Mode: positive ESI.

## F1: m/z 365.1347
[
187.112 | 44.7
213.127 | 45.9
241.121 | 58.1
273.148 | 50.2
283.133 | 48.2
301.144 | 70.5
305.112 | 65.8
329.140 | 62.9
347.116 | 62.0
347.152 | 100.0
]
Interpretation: Ion formula C17H21N2O7+; adduct and structure open. This scan alone may not settle the call. Retention 269 s.

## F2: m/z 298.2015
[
98.060 | 50.7 <C5H8NO+>
116.071 | 100.0 <C5H10NO2+>
230.139 | 69.2 <C11H20NO4+ loss of C5H8>
245.118 | 11.1
263.093 | 10.9
263.127 | 21.6
280.098 | 13.0
281.098 | 13.1
281.136 | 14.2
298.204 | 52.9 <precursor>
]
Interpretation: Likely formula C16H27NO4 ([M+H]+, ion C16H28NO4+). Retention 266 s.

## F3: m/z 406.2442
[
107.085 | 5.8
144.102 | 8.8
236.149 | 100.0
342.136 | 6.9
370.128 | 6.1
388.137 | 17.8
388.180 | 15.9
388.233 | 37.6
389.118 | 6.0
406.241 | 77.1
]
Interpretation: Mass differences fit H2O to 388.233. Ranked ion formulas (unconfirmed): C19H36NO8+ (score 0.90, explains 56%). If right, neutral C19H35NO8, [M+H]+. If C19H36NO8+: assigned ions: 388.233 C19H34NO7+, 236.149 C10H22NO5+, 144.102 C7H14NO2+, 107.085 C8H11+. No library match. Retention 267 s.

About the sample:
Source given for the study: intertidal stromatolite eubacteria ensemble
MS platform: Q Exactive
Material: pool water (dissolved organic matter)
Setting: stromatolite barrage pool
Method: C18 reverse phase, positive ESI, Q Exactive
Site: S6
Project: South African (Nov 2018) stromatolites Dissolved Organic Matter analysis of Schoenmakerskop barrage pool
